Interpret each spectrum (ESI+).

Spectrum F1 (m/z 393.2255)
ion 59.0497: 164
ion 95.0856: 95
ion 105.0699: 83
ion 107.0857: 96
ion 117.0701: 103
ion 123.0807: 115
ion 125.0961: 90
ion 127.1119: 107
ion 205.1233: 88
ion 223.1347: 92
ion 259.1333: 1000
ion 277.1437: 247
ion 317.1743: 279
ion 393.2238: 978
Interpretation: Ion formula probably C20H34NaO6+. Another ion of the same compound would help confirm this. Retention time: 239 s.

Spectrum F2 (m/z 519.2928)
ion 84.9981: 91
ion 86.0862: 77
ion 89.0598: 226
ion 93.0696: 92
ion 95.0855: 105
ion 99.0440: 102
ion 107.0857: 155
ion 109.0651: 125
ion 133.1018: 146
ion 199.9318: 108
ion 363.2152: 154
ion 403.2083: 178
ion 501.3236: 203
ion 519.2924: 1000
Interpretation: Ion formula probably C27H44NaO8+. (p = 0.60). Retention time: 237 s.
Assigned peaks: 519.2924 = C27H44NaO8+ (precursor); 403.2083 = C21H32NaO6+ (loss of C6H12O2); 363.2152 = C19H32NaO5+ (loss of C8H12O3); 133.1018 = C10H13+; 109.0651 = C7H9O+; 107.0857 = C8H11+; 99.0440 = C5H7O2+; 95.0855 = C7H11+; 93.0696 = C7H9+

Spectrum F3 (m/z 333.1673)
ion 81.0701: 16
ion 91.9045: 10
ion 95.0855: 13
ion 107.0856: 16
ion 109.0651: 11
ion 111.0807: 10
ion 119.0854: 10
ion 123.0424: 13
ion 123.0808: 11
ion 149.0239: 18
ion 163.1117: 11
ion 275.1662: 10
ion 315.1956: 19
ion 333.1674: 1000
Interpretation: Ion formula probably C17H26NaO5+. (p = 0.69). Retention time: 245 s.
Candidates for C17H26O5 [M+Na]+, with the chance of each: 8% 3-Hydroxy-6,8-dimethoxy-7(11)-eremophilen-12,8-olide, COC1C2=C(C)C(=O)OC2(OC)CC2CCC(O)C(C)C21C; 5% C=C(C(=O)O)C(CC(=O)OCC)CC1(C)C(=O)CCCC1C; 87% none of these
Assigned peaks: 333.1674 = C17H26NaO5+ (precursor); 163.1117 = C11H15O+ (loss of C6H11NaO4); 149.0239 = C8H5O3+ (loss of C9H21NaO2); 123.0808 = C8H11O+; 123.0424 = C5H8NaO2+; 119.0854 = C9H11+; 111.0807 = C7H11O+; 109.0651 = C7H9O+; 107.0856 = C8H11+; 95.0855 = C7H11+; 81.0701 = C6H9+

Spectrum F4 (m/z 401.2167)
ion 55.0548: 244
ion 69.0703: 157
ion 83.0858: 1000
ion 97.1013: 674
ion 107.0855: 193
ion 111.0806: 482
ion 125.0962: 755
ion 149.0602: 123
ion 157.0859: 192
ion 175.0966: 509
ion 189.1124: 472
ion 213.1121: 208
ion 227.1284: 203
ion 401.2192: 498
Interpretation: Ion formula probably C20H33O8+. (p = 0.70). Retention time: 226 s.
Assigned peaks: 401.2192 = C20H33O8+ (precursor); 227.1284 = C12H19O4+ (loss of C8H14O4); 213.1121 = C11H17O4+ (loss of C9H16O4); 189.1124 = C9H17O4+; 175.0966 = C8H15O4+; 157.0859 = C8H13O3+; 149.0602 = C9H9O2+; 125.0962 = C8H13O+; 111.0806 = C7H11O+; 107.0855 = C8H11+; 97.1013 = C7H13+; 83.0858 = C6H11+; 69.0703 = C5H9+; 55.0548 = C4H7+

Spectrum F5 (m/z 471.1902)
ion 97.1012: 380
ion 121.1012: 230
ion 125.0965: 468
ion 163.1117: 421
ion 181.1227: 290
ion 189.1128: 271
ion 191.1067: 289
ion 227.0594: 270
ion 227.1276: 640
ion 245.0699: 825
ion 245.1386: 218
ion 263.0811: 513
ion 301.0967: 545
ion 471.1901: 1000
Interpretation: Low-mass fragments fit 163.1117 C11H15O+, 125.0965 C8H13O+, 121.1012 C9H13+, 97.1012 C7H13+. Formula: undetermined. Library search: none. Retention time: 240 s.

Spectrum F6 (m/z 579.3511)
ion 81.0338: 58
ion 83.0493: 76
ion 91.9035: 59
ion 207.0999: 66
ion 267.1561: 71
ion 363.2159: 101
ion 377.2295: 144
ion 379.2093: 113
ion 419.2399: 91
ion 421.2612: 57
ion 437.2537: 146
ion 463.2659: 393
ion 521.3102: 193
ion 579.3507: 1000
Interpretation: Ion formula probably C30H52NaO9+. (p = 0.66). Retention time: 238 s.
Assigned peaks: 579.3507 = C30H52NaO9+ (precursor); 463.2659 = C24H40NaO7+ (loss of C6H12O2); 437.2537 = C24H37O7+ (loss of C6H15NaO2); 419.2399 = C22H36NaO6+ (loss of C8H16O3); 379.2093 = C19H32NaO6+; 377.2295 = C20H34NaO5+; 267.1561 = C13H24NaO4+; 207.0999 = C10H16NaO3+; 83.0493 = C5H7O+; 81.0338 = C5H5O+

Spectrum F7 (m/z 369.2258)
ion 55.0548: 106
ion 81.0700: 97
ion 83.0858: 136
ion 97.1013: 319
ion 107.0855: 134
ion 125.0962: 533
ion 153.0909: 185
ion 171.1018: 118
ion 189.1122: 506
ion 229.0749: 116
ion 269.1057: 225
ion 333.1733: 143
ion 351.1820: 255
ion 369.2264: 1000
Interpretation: Low-mass fragments fit 171.1018 C9H15O3+, 125.0962 C8H13O+, 107.0855 C8H11+, 97.1013 C7H13+, 83.0858 C6H11+, 81.0700 C6H9+, 55.0548 C4H7+. Formula: undetermined. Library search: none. Retention time: 228 s.

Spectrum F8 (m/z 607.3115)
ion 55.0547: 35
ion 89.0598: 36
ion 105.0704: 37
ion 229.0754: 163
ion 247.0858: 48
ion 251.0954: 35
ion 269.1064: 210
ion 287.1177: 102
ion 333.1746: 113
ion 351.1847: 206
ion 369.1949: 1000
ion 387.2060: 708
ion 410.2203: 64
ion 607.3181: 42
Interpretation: Ion formula probably C33H43N4O7+. This scan alone may not settle the call. (p = 0.69). Retention time: 228 s.
Assigned peaks: 607.3181 = C33H43N4O7+ (precursor); 387.2060 = C25H27N2O2+; 369.1949 = C22H27NO4+•; 351.1847 = C25H23N2+; 287.1177 = C19H15N2O+; 229.0754 = C16H9N2+

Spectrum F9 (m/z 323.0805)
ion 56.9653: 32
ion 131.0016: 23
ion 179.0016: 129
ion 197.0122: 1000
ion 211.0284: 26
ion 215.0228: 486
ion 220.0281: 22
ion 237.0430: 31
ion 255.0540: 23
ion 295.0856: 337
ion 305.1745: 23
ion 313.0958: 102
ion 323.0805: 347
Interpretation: Likely metal adduct ion. (p = 0.71). Retention time: 223 s.

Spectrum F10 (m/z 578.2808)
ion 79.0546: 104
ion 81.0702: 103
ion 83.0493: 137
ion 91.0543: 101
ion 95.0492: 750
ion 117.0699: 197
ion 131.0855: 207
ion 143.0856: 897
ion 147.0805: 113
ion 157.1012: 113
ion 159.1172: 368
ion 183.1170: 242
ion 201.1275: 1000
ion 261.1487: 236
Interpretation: Ion C26H44NO13+, likely [M+NH4]+ of C26H40O13; structure open. (p = 0.88). Retention time: 246 s.
Assigned peaks: 261.1487 = C16H21O3+; 201.1275 = C14H17O+; 183.1170 = C14H15+; 159.1172 = C12H15+; 157.1012 = C12H13+; 147.0805 = C10H11O+; 143.0856 = C11H11+; 131.0855 = C10H11+; 117.0699 = C9H9+; 95.0492 = C6H7O+; 91.0543 = C7H7+; 83.0493 = C5H7O+; 81.0702 = C6H9+; 79.0546 = C6H7+

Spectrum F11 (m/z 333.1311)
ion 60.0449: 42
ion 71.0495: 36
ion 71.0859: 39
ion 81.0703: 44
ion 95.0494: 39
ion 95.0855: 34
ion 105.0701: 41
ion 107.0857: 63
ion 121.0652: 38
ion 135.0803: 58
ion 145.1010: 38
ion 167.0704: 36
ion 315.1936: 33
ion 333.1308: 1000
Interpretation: Ion formula probably C16H22NaO6+. (p = 0.75). Retention time: 245 s.
Assigned peaks: 333.1308 = C16H22NaO6+ (precursor); 167.0704 = C9H11O3+ (loss of C7H11NaO3); 145.1010 = C11H13+ (loss of C5H9NaO6); 135.0803 = C9H11O+ (loss of C7H11NaO5); 121.0652 = C8H9O+; 107.0857 = C8H11+; 105.0701 = C8H9+; 95.0855 = C7H11+; 95.0494 = C6H7O+; 81.0703 = C6H9+; 71.0859 = C5H11+; 71.0495 = C4H7O+

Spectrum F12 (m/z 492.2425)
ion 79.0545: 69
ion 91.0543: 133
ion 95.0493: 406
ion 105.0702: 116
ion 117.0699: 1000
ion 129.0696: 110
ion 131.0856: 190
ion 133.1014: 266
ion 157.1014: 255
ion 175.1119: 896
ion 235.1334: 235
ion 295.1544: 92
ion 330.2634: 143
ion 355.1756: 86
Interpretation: Ion C22H38NO11+, likely [M+NH4]+ of C22H34O11; structure open. (p = 0.89). Retention time: 232 s.
Assigned peaks: 355.1756 = C18H27O7+ (loss of C4H11NO4); 330.2634 = C18H36NO4+ (loss of C4H2O7); 295.1544 = C16H23O5+ (loss of C6H15NO6); 235.1334 = C14H19O3+; 175.1119 = C12H15O+; 157.1014 = C12H13+; 133.1014 = C10H13+; 131.0856 = C10H11+; 129.0696 = C10H9+; 117.0699 = C9H9+; 105.0702 = C8H9+; 95.0493 = C6H7O+; 91.0543 = C7H7+; 79.0545 = C6H7+

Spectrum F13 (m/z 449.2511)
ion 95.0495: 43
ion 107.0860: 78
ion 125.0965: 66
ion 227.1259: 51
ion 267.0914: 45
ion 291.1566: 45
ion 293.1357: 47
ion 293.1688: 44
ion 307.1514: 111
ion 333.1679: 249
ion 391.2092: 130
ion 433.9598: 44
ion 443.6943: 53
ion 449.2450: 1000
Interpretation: Formula candidates: C23H38NaO7+ (69% of fragment height). Top candidate: [M+Na]+ of C23H38O7. Assuming C23H38NaO7+: fragment formulas: 391.2092 C20H32NaO6+, 333.1679 C17H26NaO5+, 307.1514 C15H24NaO5+, 293.1357 C14H22NaO5+, 291.1566 C15H24NaO4+, 227.1259 C10H20NaO4+, 125.0965 C8H13O+, 107.0860 C8H11+, 95.0495 C6H7O+. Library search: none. Retention time: 235 s.

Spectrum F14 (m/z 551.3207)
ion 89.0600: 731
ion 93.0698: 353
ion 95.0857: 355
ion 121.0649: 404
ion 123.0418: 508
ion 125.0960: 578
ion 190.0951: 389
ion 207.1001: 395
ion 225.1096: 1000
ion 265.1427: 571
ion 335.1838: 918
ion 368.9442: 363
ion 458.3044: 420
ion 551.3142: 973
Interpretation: Low-mass fragments fit 125.0960 C8H13O+, 121.0649 C8H9O+, 95.0857 C7H11+, 93.0698 C7H9+, 89.0600 C4H9O2+. Formula: undetermined. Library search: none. Retention time: 247 s.

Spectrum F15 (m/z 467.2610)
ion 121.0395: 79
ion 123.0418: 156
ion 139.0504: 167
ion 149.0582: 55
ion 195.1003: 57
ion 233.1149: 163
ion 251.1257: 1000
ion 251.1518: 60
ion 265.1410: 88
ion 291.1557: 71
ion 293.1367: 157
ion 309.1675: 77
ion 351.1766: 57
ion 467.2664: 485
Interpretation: Ion formula probably C23H40NaO8+. (p = 0.70). Retention time: 225 s.
Assigned peaks: 467.2664 = C23H40NaO8+ (precursor); 309.1675 = C15H26NaO5+ (loss of C8H14O3); 293.1367 = C14H22NaO5+ (loss of C9H18O3); 265.1410 = C13H22NaO4+; 251.1257 = C12H20NaO4+; 233.1149 = C12H18NaO3+; 195.1003 = C9H16NaO3+; 149.0582 = C7H10NaO2+; 123.0418 = C5H8NaO2+

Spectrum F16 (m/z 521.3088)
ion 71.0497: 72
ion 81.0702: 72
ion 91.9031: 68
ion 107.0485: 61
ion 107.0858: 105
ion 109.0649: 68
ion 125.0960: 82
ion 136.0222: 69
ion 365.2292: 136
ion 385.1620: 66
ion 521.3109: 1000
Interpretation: Ion formula probably C24H50KO9+. Another ion of the same compound would help confirm this. (p = 0.57). Retention time: 233 s.
Assigned peaks: 521.3109 = C24H50KO9+ (precursor); 125.0960 = C8H13O+; 109.0649 = C7H9O+; 107.0858 = C8H11+; 107.0485 = C7H7O+; 81.0702 = C6H9+; 71.0497 = C4H7O+

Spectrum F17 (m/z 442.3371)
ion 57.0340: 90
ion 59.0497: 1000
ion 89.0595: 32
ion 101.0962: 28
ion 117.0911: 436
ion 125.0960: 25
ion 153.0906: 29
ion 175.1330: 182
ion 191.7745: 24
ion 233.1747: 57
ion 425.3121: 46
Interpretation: [M+NH4]+ of C21H44O8, probably PPG (7), CC(O)COC(C)COC(C)COC(C)COC(C)COC(C)COC(C)CO. (p = 0.86). Retention time: 223 s.
Candidates for C21H44O8 [M+NH4]+, with the chance of each: 86% PPG (7), CC(O)COC(C)COC(C)COC(C)COC(C)COC(C)COC(C)CO; 3% CC(O)COCC(C)OCC(C)OCC(C)OCC(C)OCC(C)OCC(C)O; 11% none of these
Assigned peaks: 425.3121 = C21H45O8+ (loss of NH3); 233.1747 = C12H25O4+; 175.1330 = C9H19O3+; 117.0911 = C6H13O2+; 59.0497 = C3H7O+; 57.0340 = C3H5O+

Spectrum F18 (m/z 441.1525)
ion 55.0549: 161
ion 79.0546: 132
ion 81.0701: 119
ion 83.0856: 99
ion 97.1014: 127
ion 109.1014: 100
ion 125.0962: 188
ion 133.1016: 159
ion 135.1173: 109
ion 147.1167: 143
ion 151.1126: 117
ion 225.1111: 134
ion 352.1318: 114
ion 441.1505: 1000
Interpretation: Ion formula probably C22H26NaO8+. (p = 0.74). Retention time: 240 s.
Assigned peaks: 441.1505 = C22H26NaO8+ (precursor); 352.1318 = C21H20O5+•; 151.1126 = C10H15O+; 147.1167 = C11H15+; 135.1173 = C10H15+; 133.1016 = C10H13+; 125.0962 = C8H13O+; 109.1014 = C8H13+; 97.1014 = C7H13+; 83.0856 = C6H11+; 81.0701 = C6H9+; 79.0546 = C6H7+; 55.0549 = C4H7+

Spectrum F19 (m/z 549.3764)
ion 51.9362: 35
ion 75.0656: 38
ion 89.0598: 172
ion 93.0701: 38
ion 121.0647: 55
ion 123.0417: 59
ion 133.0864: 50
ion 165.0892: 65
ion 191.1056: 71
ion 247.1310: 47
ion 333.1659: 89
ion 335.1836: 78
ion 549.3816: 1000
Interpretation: Low-mass fragments fit 133.0864 C6H13O3+, 121.0647 C8H9O+, 93.0701 C7H9+, 89.0598 C4H9O2+. Formula: undetermined. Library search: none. Retention time: 239 s.

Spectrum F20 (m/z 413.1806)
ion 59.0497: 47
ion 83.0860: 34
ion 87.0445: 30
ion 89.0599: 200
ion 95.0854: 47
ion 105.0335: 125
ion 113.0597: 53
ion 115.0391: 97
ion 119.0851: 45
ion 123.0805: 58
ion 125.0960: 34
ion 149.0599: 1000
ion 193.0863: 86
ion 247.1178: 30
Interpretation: Ion C20H29O9+, likely [M+H]+ of C20H28O9; structure open. Likely class: Benzene and substituted derivatives. (p = 0.82). Retention time: 235 s.
Assigned peaks: 193.0863 = C11H13O3+; 149.0599 = C9H9O2+; 123.0805 = C8H11O+; 119.0851 = C9H11+; 115.0391 = C5H7O3+; 113.0597 = C6H9O2+; 105.0335 = C7H5O+; 95.0854 = C7H11+; 89.0599 = C4H9O2+; 59.0497 = C3H7O+

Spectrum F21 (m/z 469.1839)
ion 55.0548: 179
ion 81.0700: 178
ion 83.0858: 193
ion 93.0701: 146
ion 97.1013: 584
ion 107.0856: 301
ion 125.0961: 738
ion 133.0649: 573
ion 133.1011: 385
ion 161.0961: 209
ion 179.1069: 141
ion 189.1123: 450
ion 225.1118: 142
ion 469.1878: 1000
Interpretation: Low-mass fragments fit 133.1011 C10H13+, 125.0961 C8H13O+, 107.0856 C8H11+, 97.1013 C7H13+, 93.0701 C7H9+, 83.0858 C6H11+, 81.0700 C6H9+, 55.0548 C4H7+. Formula candidates: C19H34O11P+ (100% of fragment height); C24H30NaO8+ (100% of fragment height). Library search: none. Retention time: 249 s.

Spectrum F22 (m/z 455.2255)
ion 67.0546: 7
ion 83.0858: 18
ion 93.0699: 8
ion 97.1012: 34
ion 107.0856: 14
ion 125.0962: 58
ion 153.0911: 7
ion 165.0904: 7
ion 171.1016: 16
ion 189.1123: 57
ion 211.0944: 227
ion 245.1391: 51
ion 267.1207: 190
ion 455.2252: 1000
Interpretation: Ion formula probably C21H36NaO9+. Retention time: 235 s.
Assigned peaks: 455.2252 = C21H36NaO9+ (precursor); 267.1207 = C12H20NaO5+ (loss of C9H16O4); 245.1391 = C12H21O5+; 211.0944 = C9H16NaO4+; 189.1123 = C9H17O4+; 171.1016 = C9H15O3+; 125.0962 = C8H13O+; 107.0856 = C8H11+; 97.1012 = C7H13+; 83.0858 = C6H11+

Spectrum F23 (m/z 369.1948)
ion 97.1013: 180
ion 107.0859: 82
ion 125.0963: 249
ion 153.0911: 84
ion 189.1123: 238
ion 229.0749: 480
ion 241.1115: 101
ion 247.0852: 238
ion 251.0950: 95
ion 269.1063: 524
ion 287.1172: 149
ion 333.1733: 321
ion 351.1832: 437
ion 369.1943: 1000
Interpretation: Mass differences fit 2 H2O to 333.1733. Low-mass fragments fit 125.0963 C8H13O+, 107.0859 C8H11+, 97.1013 C7H13+. Formula candidates: C16H33O7S+ (87% of fragment height). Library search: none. Retention time: 229 s.

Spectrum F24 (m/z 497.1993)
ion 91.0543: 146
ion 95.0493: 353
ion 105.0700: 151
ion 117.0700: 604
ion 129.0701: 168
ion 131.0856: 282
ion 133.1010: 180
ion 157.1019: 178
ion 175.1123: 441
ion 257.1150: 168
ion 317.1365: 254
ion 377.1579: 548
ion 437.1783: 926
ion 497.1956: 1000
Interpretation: Mass differences fit C2H4O2 to 437.1783, C6H12O6 to 317.1365. Low-mass fragments fit 157.1019 C12H13+, 133.1010 C10H13+, 131.0856 C10H11+, 129.0701 C10H9+, 117.0700 C9H9+, 105.0700 C8H9+, 95.0493 C6H7O+, 91.0543 C7H7+. Formula candidates: C22H34NaO11+ (97% of fragment height). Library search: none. Retention time: 230 s.

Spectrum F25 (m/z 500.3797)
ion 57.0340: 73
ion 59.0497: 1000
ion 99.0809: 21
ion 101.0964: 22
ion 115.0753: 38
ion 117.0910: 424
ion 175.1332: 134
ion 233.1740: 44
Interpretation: [M+NH4]+ of C24H50O9, probably PPG (8), CC(O)COC(C)COC(C)COC(C)COC(C)COC(C)COC(C)COC(C)CO. Likely class: Organooxygen compounds. (p = 0.72). Retention time: 239 s.
Candidates for C24H50O9 [M+NH4]+, with the chance of each: 72% PPG (8), CC(O)COC(C)COC(C)COC(C)COC(C)COC(C)COC(C)COC(C)CO; 6% CC(O)COC(C)COC(C)COC(C)COCC(C)OCC(C)OCC(C)OCC(C)O; 22% none of these
Assigned peaks: 233.1740 = C12H25O4+; 175.1332 = C9H19O3+; 117.0910 = C6H13O2+; 59.0497 = C3H7O+; 57.0340 = C3H5O+

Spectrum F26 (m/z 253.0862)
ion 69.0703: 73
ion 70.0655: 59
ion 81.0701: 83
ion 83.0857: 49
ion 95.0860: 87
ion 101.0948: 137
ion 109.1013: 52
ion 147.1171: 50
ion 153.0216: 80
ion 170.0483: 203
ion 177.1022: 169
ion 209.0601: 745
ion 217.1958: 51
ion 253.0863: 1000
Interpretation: Ion formula probably C16H13O3+. Retention time: 241 s.

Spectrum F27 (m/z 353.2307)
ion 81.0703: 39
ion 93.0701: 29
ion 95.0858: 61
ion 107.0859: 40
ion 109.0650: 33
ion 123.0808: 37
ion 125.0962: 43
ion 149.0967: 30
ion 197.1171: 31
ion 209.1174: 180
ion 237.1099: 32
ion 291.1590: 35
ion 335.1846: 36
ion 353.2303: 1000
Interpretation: Ion formula probably C18H34NaO5+. Another ion of the same compound would help confirm this. (p = 0.58). Retention time: 225 s.
Assigned peaks: 353.2303 = C18H34NaO5+ (precursor); 237.1099 = C11H18NaO4+ (loss of C7H16O); 197.1171 = C11H17O3+ (loss of C7H17NaO2); 149.0967 = C10H13O+; 125.0962 = C8H13O+; 123.0808 = C8H11O+; 109.0650 = C7H9O+; 107.0859 = C8H11+; 95.0858 = C7H11+; 93.0701 = C7H9+; 81.0703 = C6H9+

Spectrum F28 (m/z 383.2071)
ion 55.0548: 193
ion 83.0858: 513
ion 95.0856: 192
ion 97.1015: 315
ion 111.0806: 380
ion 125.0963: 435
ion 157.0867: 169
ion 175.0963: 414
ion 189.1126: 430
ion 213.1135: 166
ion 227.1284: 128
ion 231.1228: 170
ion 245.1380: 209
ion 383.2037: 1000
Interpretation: Formula candidates: C20H31O7+ (91% of fragment height). Assuming C20H31O7+: fragment formulas: 245.1380 C12H21O5+, 231.1228 C11H19O5+, 227.1284 C12H19O4+, 189.1126 C9H17O4+, 175.0963 C8H15O4+, 157.0867 C8H13O3+, 125.0963 C8H13O+, 111.0806 C7H11O+, 97.1015 C7H13+, 95.0856 C7H11+, 83.0858 C6H11+, 55.0548 C4H7+. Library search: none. Retention time: 228 s.

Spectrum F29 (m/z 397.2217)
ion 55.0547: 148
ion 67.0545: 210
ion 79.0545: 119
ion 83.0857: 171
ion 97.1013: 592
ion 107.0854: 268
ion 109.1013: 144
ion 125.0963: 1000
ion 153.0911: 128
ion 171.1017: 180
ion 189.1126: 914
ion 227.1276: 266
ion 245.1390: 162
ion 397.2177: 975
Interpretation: Formula candidates: C21H33O7+ (96% of fragment height). Assuming C21H33O7+: assigned ions: 245.1390 C12H21O5+, 227.1276 C12H19O4+, 189.1126 C9H17O4+, 171.1017 C9H15O3+, 153.0911 C9H13O2+, 125.0963 C8H13O+, 109.1013 C8H13+, 107.0854 C8H11+, 97.1013 C7H13+, 83.0857 C6H11+, 79.0545 C6H7+, 67.0545 C5H7+, 55.0547 C4H7+. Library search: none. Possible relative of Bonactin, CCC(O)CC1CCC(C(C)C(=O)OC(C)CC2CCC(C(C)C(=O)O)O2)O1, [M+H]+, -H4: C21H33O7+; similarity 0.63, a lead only. Retention time: 237 s.

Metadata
Organism: Homo sapiens
MS platform: Q Exactive
Study design: Swab samples from skin, nasal cavity, saliva and stool of a single patient with a Staphylococcus aureus device infection were profiled by untargeted metabolomics during bacteriophage therapy added to antibiotics. The design follows the patient over time to see whether metabolite profiles change during therapy.
Clinical group: Staphylococcus aureus device infection
Material: skin swab
Treatment: bacteriophage therapy with antibiotics
Extract: ethanol-water (1:1)
Method: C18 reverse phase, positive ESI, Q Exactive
Time: day 13
Project: Bacteriophage
Tags: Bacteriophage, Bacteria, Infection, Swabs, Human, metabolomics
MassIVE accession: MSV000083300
